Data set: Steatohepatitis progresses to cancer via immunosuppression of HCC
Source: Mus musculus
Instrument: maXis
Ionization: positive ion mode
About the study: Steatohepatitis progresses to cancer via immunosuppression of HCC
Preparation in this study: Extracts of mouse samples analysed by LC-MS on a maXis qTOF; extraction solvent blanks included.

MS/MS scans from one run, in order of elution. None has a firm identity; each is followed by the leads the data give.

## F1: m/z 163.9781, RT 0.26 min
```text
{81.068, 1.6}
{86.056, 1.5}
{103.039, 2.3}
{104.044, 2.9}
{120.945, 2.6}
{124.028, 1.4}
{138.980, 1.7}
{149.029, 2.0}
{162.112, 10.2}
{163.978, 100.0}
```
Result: Tentative composition C4H4Cl2N3+.

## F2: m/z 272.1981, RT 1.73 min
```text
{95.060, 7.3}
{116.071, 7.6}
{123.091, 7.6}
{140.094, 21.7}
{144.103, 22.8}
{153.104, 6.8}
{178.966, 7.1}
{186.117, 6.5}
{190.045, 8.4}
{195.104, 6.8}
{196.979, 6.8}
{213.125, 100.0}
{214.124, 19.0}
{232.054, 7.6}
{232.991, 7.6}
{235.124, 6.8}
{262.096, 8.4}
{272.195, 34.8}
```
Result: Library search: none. Tentative formulas, best first: C13H26N3O3+ (score 0.10, explains 42%). Mass differences fit C3H9N to 213.125. By mass alone: 144.103 C7H14NO2+, 123.091 C7H11N2+, 116.071 C5H10NO2+, 95.060 C5H7N2+.

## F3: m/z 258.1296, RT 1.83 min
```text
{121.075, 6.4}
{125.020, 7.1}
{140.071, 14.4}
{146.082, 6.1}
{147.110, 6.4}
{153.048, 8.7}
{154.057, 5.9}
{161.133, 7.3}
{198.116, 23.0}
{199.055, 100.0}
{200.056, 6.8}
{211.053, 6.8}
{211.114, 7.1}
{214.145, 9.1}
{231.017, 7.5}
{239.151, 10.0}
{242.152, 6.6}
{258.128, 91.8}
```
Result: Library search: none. No formula scored well.

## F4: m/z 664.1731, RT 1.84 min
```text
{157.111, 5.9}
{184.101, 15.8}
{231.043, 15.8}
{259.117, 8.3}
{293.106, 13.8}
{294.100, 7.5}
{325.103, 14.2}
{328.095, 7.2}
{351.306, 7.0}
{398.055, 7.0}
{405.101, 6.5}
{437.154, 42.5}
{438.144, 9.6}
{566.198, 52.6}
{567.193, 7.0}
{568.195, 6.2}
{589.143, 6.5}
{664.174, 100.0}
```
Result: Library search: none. No formula scored well. Mass differences fit C2H5NO2 to 589.143, H3PO4 to 566.198.

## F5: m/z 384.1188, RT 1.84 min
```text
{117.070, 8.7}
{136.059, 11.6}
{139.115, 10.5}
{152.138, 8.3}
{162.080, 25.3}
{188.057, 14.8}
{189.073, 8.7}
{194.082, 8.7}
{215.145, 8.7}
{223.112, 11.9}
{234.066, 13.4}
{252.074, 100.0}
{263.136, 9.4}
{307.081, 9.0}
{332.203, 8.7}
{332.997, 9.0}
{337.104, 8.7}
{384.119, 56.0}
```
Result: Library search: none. No formula scored well. By mass alone: 117.070 C9H9+.

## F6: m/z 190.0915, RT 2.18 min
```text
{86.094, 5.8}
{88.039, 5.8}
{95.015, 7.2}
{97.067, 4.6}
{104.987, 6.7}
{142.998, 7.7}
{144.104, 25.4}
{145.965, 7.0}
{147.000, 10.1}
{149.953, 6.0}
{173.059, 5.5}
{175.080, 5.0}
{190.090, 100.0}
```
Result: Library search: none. No formula scored well.

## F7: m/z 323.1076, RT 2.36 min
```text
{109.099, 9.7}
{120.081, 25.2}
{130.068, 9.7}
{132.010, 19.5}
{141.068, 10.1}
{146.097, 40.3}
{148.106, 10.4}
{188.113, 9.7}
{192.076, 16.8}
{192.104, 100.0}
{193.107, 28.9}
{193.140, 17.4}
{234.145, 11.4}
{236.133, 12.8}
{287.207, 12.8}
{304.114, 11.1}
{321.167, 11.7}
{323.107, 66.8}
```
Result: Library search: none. No formula scored well. By mass alone: 146.097 C10H12N+, 120.081 C8H10N+. Commonly read as 120.081 (phenylalanine immonium), though other structures fit.

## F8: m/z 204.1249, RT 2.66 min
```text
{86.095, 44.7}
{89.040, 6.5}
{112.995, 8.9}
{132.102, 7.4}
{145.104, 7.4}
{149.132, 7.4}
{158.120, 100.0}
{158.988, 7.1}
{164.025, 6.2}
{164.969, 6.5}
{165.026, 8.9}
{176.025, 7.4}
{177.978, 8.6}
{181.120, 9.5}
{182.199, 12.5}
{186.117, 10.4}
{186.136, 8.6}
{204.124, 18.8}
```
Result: Tentative composition C10H14N5+. A better scan would help confirm this.

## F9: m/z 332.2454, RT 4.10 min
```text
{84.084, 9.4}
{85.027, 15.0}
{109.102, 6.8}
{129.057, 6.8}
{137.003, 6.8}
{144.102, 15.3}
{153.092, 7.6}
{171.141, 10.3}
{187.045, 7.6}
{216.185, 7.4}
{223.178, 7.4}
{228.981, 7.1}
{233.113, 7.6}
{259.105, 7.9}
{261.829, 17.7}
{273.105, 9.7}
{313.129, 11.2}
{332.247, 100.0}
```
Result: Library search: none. No formula scored well. By mass alone: 109.102 C8H13+.

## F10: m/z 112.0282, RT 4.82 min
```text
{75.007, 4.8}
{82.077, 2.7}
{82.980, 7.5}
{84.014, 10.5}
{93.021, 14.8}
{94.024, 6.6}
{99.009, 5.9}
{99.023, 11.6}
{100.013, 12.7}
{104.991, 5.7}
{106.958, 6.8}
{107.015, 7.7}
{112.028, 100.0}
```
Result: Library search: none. No formula scored well.

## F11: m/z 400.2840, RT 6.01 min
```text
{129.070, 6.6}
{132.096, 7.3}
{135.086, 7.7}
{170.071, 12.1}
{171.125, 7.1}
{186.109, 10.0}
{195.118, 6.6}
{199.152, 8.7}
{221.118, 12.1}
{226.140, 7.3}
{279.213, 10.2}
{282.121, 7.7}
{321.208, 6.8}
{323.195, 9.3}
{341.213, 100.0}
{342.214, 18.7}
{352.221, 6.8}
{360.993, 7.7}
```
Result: Tentative composition C25H38NO3+. Estimated probability 0.55.
Peak formulas, by exact mass: 129.070 = C10H9+; 195.118 = C15H15+; 221.118 = C13H17O3+ loss of C12H21N; 279.213 = C21H27+ loss of C4H11NO3; 341.213 = C22H29O3+ loss of C3H9N

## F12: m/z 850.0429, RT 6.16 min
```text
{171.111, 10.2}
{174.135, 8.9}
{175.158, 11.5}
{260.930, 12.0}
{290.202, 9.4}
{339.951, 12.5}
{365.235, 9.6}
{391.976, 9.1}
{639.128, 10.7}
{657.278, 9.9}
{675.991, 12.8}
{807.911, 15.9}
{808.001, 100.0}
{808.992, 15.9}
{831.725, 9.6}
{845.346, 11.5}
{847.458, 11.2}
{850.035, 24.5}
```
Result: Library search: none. No formula scored well. Mass differences fit C3H6 to 808.001.

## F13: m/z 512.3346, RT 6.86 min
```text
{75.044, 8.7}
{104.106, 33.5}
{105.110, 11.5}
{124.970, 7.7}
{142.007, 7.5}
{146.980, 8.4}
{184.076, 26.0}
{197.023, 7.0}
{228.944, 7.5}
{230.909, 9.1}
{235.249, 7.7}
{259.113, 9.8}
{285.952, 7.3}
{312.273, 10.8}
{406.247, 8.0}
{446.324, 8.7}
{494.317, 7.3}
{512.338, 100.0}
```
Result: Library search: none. No formula scored well. By mass alone: 75.044 C3H7O2+.

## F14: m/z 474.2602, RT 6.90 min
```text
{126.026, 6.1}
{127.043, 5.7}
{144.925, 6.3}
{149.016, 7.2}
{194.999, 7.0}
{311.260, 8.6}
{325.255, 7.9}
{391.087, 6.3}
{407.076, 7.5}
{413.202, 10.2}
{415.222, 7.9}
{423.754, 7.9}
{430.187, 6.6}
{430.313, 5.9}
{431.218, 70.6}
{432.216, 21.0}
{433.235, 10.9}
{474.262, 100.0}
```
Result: Likely the lipid LPE 16:1 (C21H42NO7P, [M+Na]+). Estimated probability 0.74.
Peak formulas, by exact mass: 311.260 = C19H35O3+ loss of C2H7NNaO4P; 415.222 = C19H37NaO6P+ loss of C2H5NO; 431.218 = C19H37NaO7P+ loss of C2H5N; 474.262 = C21H42NNaO7P+ (precursor)

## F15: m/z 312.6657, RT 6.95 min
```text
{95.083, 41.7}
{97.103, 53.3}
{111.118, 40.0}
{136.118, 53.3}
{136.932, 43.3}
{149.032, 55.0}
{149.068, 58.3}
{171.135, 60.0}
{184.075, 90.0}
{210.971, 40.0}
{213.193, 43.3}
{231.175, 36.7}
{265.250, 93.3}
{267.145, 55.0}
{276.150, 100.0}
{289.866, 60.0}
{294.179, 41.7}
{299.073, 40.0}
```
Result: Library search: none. No formula scored well. By mass alone: 111.118 C8H15+.

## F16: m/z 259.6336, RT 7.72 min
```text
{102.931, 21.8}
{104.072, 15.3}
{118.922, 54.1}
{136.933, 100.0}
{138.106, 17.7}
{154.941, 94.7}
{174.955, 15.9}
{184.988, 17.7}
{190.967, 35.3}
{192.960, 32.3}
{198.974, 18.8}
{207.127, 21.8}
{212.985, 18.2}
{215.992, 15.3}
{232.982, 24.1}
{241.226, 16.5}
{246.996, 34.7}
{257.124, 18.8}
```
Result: Reads as inorganic or metal-containing ion. A better scan would help confirm this. Estimated probability 0.78.

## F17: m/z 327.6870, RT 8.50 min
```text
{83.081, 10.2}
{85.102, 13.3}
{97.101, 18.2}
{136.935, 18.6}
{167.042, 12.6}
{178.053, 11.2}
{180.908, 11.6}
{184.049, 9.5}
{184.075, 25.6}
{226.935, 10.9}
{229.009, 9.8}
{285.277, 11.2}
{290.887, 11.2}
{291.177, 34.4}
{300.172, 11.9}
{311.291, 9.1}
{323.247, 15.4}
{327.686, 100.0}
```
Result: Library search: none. No formula scored well. By mass alone: 97.101 C7H13+, 85.102 C6H13+.

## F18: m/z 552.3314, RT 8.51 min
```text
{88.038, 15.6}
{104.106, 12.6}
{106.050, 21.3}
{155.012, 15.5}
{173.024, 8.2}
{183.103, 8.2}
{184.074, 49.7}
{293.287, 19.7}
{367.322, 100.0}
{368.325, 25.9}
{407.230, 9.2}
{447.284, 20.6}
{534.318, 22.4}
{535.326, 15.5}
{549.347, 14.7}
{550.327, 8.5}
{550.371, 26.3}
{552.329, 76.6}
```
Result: Tentatively the lipid LPS 20:1 (C26H50NO9P, [M+H]+). Estimated probability 0.68.
Peak formulas, by exact mass: 88.038 = C3H6NO2+; 106.050 = C3H8NO3+; 155.012 = C3H8O5P+; 183.103 = C10H15O3+; 184.074 = C5H15NO4P+; 367.322 = C23H43O3+ loss of C3H8NO6P; 534.318 = C26H49NO8P+ loss of H2O; 552.329 = C26H51NO9P+ (precursor)

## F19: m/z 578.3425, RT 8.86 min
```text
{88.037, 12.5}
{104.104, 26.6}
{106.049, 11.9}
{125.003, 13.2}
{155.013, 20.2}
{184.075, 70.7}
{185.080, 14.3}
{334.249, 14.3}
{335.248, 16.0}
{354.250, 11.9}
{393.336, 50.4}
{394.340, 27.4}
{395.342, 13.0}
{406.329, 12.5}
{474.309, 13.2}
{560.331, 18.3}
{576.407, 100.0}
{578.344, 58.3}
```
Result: Composition C28H53NO9P+; not identified further. A better scan would help confirm this.

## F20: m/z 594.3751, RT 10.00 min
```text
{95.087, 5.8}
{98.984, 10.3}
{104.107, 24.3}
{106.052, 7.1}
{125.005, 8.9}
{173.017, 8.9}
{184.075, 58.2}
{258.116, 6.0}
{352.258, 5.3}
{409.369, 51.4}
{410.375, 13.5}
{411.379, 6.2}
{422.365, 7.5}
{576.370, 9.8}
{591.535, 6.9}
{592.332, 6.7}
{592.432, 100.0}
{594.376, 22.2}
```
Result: Composition C29H57NO9P+; not identified further. Class: Glycerophospholipids. Estimated probability 0.99.
Peak formulas, by exact mass: 95.087 = C7H11+; 98.984 = H4O4P+; 104.107 = C5H14NO+; 184.075 = C5H15NO4P+; 409.369 = C26H49O3+ loss of C3H8NO6P; 422.365 = C26H48NO3+ loss of C3H9O6P; 576.370 = C29H55NO8P+ loss of H2O; 594.376 = C29H57NO9P+ (precursor)

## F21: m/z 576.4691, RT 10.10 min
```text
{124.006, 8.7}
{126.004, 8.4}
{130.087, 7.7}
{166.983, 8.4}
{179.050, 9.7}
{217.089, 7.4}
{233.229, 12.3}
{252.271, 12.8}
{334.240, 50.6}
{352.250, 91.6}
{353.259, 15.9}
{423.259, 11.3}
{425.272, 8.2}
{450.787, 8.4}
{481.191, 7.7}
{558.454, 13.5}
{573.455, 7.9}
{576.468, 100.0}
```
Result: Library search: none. No formula scored well. By mass alone: 130.087 C6H12NO2+.

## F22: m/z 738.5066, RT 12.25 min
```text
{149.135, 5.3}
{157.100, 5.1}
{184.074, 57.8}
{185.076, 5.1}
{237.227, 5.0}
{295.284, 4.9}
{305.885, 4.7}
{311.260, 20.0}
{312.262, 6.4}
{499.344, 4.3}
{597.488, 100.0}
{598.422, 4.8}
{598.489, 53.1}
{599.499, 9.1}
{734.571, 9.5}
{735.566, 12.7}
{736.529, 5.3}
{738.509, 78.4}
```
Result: Composition C41H73NO8P+; not identified further. Class: Glycerophospholipids. Estimated probability 1.00.
Peak formulas, by exact mass: 184.074 = C5H15NO4P+; 311.260 = C19H35O3+; 499.344 = C31H47O5+; 598.422 = C33H61NO6P+ loss of C8H12O2; 738.509 = C41H73NO8P+ (precursor)

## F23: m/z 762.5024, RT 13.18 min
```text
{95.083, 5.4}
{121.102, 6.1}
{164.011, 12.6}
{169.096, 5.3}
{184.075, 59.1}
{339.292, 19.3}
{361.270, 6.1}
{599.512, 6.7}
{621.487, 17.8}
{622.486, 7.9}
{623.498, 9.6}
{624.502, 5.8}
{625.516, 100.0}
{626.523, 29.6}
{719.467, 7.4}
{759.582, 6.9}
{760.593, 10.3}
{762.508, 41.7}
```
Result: Tentative composition C41H74NNaO8P+. Estimated probability 0.64.
Peak formulas, by exact mass: 121.102 = C9H13+; 184.075 = C12H10NO+; 339.292 = C21H39O3+; 621.487 = C39H66NaO4+ loss of C2H8NO4P; 625.516 = C39H70NaO4+ loss of C2H4NO4P; 719.467 = C39H69NaO8P+ loss of C2H5N; 762.508 = C41H74NNaO8P+ (precursor)

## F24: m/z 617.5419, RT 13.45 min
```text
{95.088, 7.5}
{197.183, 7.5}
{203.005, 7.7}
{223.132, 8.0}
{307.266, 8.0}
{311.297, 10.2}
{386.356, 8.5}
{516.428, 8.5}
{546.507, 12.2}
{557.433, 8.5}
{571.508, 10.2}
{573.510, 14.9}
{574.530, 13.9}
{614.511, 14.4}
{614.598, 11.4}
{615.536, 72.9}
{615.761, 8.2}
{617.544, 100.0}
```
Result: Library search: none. No formula scored well.

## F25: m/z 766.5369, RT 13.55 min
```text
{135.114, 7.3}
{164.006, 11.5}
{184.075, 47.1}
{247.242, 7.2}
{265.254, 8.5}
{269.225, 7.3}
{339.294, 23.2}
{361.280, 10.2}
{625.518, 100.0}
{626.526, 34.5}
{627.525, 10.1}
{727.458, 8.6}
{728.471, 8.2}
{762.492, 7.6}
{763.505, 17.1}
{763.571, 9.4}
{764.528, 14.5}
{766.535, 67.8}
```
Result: Tentative composition C43H77NO8P+.

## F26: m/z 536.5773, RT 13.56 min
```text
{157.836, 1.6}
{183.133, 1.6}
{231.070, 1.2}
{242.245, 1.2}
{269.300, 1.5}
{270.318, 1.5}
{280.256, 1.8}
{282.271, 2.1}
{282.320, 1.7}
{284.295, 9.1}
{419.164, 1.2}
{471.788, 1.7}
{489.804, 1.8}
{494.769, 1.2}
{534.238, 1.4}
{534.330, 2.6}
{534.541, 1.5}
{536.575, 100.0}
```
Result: C36H74NO+; most likely C36H73NO as [M+H]+. No structure assigned.

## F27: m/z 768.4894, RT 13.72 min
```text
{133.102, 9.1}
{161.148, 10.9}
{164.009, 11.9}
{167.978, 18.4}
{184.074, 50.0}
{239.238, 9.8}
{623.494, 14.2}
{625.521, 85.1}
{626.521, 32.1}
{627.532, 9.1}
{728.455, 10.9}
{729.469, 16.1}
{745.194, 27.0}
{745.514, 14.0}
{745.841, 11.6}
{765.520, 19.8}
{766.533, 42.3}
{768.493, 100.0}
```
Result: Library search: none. No formula scored well. By mass alone: 133.102 C10H13+.
